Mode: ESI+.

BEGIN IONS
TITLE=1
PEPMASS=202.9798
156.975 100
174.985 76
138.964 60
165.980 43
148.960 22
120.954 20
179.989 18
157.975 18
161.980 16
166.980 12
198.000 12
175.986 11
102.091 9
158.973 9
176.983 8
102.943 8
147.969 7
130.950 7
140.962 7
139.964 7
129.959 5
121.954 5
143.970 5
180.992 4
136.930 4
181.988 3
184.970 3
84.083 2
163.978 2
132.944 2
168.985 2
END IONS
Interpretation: Likely inorganic or metal-containing ion. (p = 0.80). It comes off at 0.2 min.

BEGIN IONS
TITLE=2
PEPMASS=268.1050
136.061 100 C5H6N5+
137.045 40
150.056 21 C8H8NO2+
152.058 17
119.035 7 C5H3N4+
110.035 5 C4H4N3O+
123.079 5
153.041 5 C5H5N4O2+
151.055 4
209.079 4
122.060 3
138.052 3
163.108 2
END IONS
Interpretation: [M+H]+ of C10H13N5O4; best candidate, uncertain: Adenosine, Nc1ncnc2c1ncn2C1OC(CO)C(O)C1O. Likely class: Purine nucleosides. (p = 0.65). It comes off at 0.4 min.
Candidates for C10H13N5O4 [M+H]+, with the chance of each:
Adenosine, Nc1ncnc2c1ncn2C1OC(CO)C(O)C1O, p=65%
2'-Deoxyguanosine, N=c1nc(O)c2ncn(C3CC(O)C(CO)O3)c2[nH]1, p=3%
something else, p=32%

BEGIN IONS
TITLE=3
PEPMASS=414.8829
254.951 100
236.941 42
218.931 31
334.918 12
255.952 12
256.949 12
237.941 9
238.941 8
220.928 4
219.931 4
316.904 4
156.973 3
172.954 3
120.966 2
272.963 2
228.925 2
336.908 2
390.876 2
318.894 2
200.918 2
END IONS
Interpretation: Likely inorganic or metal-containing ion. (p = 0.80). It comes off at 0.3 min.

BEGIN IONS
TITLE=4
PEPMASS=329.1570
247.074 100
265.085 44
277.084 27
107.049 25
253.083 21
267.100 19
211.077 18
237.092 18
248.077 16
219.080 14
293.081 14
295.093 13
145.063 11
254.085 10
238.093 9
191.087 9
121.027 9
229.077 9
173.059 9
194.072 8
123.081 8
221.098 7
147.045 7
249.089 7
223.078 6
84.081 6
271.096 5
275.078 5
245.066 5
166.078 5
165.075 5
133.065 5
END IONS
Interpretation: Fragments with one fitting formula: 123.081 C8H11O+, 84.081 C5H10N+. It comes off at 3.5 min.

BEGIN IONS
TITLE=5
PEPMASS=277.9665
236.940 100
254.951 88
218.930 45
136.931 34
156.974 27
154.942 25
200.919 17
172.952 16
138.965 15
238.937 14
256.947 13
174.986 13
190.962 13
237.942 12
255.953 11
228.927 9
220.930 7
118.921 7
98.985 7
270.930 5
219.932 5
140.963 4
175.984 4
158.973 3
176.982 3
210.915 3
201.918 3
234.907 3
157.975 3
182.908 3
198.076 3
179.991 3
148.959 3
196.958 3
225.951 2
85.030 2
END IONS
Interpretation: Likely inorganic or metal-containing ion. (p = 0.80). It comes off at 0.3 min.

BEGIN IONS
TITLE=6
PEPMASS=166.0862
103.055 100 C8H7+ loss of CH5NO2
120.081 80 C8H10N+ loss of CH2O2
91.055 12 C7H7+ loss of C2H5NO2
121.083 11
79.055 11 C6H7+ loss of C3H5NO2
119.071 10
104.059 10
84.959 9
95.050 8 C6H7O+ loss of C3H5NO
107.049 5 C7H7O+ loss of C2H5NO
102.045 5
118.066 5 C8H8N+ loss of CH4O2
77.041 5
END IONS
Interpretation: [M+H]+ of C9H11NO2; best candidate, uncertain: Phenylalanine, NC(Cc1ccccc1)C(=O)O. (p = 0.67). It comes off at 0.5 min.
Candidates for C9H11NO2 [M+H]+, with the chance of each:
Phenylalanine, NC(Cc1ccccc1)C(=O)O, p=67%
something else, p=33%

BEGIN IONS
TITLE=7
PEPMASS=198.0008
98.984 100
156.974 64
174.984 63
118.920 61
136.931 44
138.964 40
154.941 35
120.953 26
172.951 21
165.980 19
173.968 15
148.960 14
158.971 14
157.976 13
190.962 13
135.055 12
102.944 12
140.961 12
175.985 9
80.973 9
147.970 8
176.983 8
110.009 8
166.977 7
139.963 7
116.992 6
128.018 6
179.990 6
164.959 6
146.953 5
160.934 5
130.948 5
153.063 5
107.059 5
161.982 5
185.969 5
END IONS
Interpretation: Likely inorganic or metal-containing ion. (p = 0.80). It comes off at 0.2 min.

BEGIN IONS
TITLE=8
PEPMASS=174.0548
128.049 100 C9H6N+ loss of CH2O2
146.059 53
129.050 19
90.904 13
147.062 10
131.930 6
99.003 5
75.025 4
84.962 4
END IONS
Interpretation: Ion C10H8NO2+, likely [M+H]+ of C10H7NO2; structure open. This scan alone may not settle the call. (p = 0.88). It comes off at 1.4 min.
Candidates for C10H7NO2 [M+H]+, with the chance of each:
2-quinolinecarboxylic acid, O=C(O)c1ccc2ccccc2n1, p=38%
something else, p=62%

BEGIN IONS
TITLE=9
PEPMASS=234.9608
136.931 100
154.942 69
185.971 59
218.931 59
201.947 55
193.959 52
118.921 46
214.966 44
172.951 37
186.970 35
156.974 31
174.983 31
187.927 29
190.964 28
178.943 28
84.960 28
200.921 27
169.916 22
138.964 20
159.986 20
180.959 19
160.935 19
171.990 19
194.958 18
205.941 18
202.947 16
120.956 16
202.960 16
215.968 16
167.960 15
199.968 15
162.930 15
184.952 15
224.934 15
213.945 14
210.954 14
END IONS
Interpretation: Likely inorganic or metal-containing ion. This scan alone may not settle the call. (p = 0.78). It comes off at 0.2 min.

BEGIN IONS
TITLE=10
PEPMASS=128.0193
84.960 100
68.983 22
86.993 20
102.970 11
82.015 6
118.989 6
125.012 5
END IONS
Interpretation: Likely inorganic or metal-containing ion. (p = 0.80). It comes off at 0.2 min.

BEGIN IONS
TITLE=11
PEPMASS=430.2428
216.123 100 C10H18NO4+
159.064 38 C7H11O4+ (*CCOC(=O)CCC(=O)OC)
123.116 16 C9H15+
217.126 15
99.045 11
84.080 9 C5H10N+ tetrahydropyridinium (piperidine type)
115.040 9 C5H7O3+ (*C(=O)CCC(=O)OC)
430.249 8 precursor
242.140 7 C12H20NO4+
102.091 6 C5H12NO+
387.073 6
267.117 6
81.072 5
160.070 4
176.091 4
287.054 4
103.094 4
END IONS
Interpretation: Likely COC(=O)CCC(=O)OCCN1C(C)(C)CC(OC(=O)CCC(=O)OC)CC1(C)C (C21H35NO8, [M+H]+). Likely class: Carboxylic acids and derivatives. (p = 0.78). It comes off at 3.5 min.
Candidates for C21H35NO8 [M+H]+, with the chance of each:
COC(=O)CCC(=O)OCCN1C(C)(C)CC(OC(=O)CCC(=O)OC)CC1(C)C, p=78%
something else, p=22%

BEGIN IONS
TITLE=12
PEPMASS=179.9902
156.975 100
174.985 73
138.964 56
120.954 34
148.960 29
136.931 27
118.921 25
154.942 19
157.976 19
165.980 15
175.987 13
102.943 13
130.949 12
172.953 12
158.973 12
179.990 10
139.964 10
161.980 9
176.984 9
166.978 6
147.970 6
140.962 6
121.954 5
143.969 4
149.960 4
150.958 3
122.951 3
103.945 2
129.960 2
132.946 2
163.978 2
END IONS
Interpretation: Likely inorganic or metal-containing ion. (p = 0.80). It comes off at 0.2 min.

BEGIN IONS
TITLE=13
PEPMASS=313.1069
267.101 100 C17H15O3+ loss of CH2O2
249.091 69 C17H13O2+ loss of CH2O2 + H2O
225.091 63 C15H13O2+ loss of C3H4O3
221.095 43 C16H13O+ loss of C2H4O4
207.080 27 C15H11O+
295.096 26 C18H15O4+ loss of H2O
277.086 24 C18H13O3+ loss of 2 H2O
268.105 18
173.060 16 C11H9O2+
179.085 14 C14H11+
210.067 14
253.086 14 C16H13O3+ loss of C2H4O2
250.094 12
197.096 12 C14H13O+
107.049 10 C7H7O+
239.107 10 C16H15O2+ loss of C2H2O3
226.095 10
211.075 8 C14H11O2+
222.099 6
271.095 6 C16H15O4+ loss of C2H2O
145.066 5 C10H9O+
193.102 5 C15H13+
203.085 5 C16H11+
231.082 4 C17H11O+ loss of CH6O4
183.079 4 C13H11O+
223.075 4 C15H11O2+ loss of C3H6O3
208.084 4
278.091 4
296.101 3
119.048 3
182.073 3
131.048 3
234.065 3
178.079 3
235.076 3
224.082 2
END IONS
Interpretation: Ion C18H17O5+, likely [M+H]+ of C18H16O5; structure open. (p = 0.90). It comes off at 3.7 min.

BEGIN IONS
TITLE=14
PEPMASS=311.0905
247.075 100 C17H11O2+ loss of CH2O2 + H2O
248.079 17
219.078 17
237.091 15 C16H13O2+ loss of C2H2O3
265.085 12 C17H13O3+ loss of CH2O2
211.076 12 C14H11O2+
107.049 11 C7H7O+
145.065 8 C10H9O+
277.086 8
253.084 7
275.069 6 C18H11O3+ loss of 2 H2O
221.094 6
147.043 6 C9H7O2+
267.102 6 C17H15O3+ loss of CO2
293.077 5
209.095 5
249.089 5
121.029 4 C7H5O2+
191.083 4
311.088 4 precursor
119.049 3
223.078 3
123.041 3
235.075 3
220.085 3
276.076 3
238.094 3
173.058 3
144.055 3
295.100 2
231.083 2
171.044 2
206.074 2
229.071 2
END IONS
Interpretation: Ion C18H15O5+, likely [M+H]+ of C18H14O5; structure open. (p = 0.88). It comes off at 3.5 min.

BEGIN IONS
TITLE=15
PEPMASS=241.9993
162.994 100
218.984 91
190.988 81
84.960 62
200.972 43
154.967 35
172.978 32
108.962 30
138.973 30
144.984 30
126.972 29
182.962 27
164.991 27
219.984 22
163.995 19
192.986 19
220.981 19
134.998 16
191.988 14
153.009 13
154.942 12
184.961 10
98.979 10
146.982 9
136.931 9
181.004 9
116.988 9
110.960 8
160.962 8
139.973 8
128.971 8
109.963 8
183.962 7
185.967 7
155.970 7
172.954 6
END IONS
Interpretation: Likely inorganic or metal-containing ion. (p = 0.80). It comes off at 0.2 min.

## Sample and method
Source: Ceratotherium simum simum
Instrument: maXis
Study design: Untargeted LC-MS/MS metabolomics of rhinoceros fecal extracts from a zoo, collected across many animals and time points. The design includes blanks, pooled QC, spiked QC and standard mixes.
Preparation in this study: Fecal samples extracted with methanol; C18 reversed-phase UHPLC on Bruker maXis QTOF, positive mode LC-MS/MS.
Extract: methanol
Method: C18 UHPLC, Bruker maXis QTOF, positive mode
Material: feces
Data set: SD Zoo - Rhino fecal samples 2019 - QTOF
Tags: rhino, transition, fecal metabolome
